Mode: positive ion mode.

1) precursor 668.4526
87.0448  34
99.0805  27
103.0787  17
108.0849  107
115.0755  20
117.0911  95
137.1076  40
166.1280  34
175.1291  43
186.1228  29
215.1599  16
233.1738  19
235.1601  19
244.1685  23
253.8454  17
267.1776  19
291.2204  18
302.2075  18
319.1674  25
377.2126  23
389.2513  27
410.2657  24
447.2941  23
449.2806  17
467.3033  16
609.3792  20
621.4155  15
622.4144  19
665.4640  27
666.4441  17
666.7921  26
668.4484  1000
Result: Precursor loses C3H9N to 609.3792. Fragments with one fitting formula: 137.1076 C8H13N2+, 117.0911 C6H13O2+, 115.0755 C6H11O2+, 99.0805 C6H11O+. No confident formula. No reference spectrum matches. It comes off at 8.8 min.

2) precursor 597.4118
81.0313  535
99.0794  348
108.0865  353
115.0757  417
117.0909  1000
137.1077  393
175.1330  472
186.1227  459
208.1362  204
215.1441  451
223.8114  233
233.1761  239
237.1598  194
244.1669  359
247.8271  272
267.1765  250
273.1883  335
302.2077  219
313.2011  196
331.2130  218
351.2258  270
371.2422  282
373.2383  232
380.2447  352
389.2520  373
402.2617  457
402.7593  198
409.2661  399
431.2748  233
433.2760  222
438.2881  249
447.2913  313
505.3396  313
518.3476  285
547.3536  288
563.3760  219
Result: Fragments with one fitting formula: 137.1077 C8H13N2+, 117.0909 C6H13O2+, 115.0757 C6H11O2+. No confident formula. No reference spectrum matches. It comes off at 8.8 min.

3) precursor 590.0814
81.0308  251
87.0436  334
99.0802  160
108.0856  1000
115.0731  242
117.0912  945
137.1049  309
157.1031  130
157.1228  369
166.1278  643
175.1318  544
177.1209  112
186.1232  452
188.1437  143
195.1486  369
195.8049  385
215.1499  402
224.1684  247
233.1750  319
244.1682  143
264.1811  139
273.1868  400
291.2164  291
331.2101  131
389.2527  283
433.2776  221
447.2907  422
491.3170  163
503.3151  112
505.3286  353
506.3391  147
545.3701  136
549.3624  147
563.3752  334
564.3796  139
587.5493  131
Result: Fragments with one fitting formula: 157.1228 C9H17O2+, 117.0912 C6H13O2+, 99.0802 C6H11O+, 87.0436 C4H7O2+. No confident formula. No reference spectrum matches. It comes off at 8.8 min.

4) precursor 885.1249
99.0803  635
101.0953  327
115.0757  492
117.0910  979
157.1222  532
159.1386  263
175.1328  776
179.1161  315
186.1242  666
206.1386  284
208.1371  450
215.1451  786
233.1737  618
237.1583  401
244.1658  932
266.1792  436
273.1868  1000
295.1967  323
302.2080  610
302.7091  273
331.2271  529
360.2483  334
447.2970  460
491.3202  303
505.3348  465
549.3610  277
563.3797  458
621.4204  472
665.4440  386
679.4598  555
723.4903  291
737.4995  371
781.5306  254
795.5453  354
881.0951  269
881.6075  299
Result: Fragments with one fitting formula: 157.1222 C9H17O2+, 117.0910 C6H13O2+, 115.0757 C6H11O2+, 99.0803 C6H11O+. No confident formula. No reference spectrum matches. It comes off at 8.8 min.

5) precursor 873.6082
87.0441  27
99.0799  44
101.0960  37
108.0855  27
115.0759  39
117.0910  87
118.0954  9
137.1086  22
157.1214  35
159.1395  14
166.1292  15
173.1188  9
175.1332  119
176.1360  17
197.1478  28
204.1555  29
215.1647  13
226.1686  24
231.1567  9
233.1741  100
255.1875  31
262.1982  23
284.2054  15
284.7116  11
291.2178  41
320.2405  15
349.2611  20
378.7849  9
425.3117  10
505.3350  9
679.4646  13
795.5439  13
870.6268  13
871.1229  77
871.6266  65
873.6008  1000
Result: Fragments with one fitting formula: 117.0910 C6H13O2+, 115.0759 C6H11O2+, 101.0960 C6H13O+, 87.0441 C4H7O2+. No confident formula. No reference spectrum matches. It comes off at 8.8 min.

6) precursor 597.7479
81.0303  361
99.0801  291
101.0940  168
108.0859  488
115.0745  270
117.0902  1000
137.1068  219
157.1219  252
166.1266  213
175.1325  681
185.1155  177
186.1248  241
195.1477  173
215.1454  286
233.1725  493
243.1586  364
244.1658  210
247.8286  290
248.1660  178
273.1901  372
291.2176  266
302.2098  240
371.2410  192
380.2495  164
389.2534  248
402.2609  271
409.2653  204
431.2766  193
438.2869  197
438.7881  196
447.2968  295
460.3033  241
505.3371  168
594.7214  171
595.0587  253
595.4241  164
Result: Fragments with one fitting formula: 157.1219 C9H17O2+, 137.1068 C8H13N2+, 99.0801 C6H11O+. No confident formula. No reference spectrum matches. It comes off at 8.8 min.

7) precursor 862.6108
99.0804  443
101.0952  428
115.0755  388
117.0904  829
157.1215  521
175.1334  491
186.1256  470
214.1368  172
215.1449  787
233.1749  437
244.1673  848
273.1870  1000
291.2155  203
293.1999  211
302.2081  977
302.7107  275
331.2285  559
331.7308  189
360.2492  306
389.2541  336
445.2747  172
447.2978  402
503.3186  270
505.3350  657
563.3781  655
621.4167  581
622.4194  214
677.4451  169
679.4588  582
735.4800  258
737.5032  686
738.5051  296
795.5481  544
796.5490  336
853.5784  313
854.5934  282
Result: Fragments with one fitting formula: 115.0755 C6H11O2+, 99.0804 C6H11O+. No confident formula. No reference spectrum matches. It comes off at 8.8 min.

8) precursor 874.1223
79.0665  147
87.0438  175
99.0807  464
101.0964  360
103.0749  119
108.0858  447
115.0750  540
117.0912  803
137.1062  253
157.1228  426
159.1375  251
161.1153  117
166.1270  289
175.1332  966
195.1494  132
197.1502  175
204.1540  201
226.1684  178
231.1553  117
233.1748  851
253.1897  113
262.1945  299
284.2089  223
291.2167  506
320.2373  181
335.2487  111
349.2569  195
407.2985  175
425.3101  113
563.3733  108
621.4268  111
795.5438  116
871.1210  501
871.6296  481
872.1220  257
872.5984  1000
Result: Ion formula probably C25H40N7NaO18P3S+. A better scan would help confirm this. It comes off at 8.8 min.
Fragment ions: 262.1945 C12H28N3OS+; 233.1748 C12H25O4+; 231.1553 C8H19N6O2+; 195.1494 C11H19N2O+; 175.1332 C9H19O3+; 159.1375 C9H19O2+; 157.1228 C9H17O2+; 117.0912 C6H13O2+; 115.0750 C6H11O2+; 103.0749 C5H11O2+; 101.0964 C6H13O+; 99.0807 C6H11O+; 87.0438 C4H7O2+
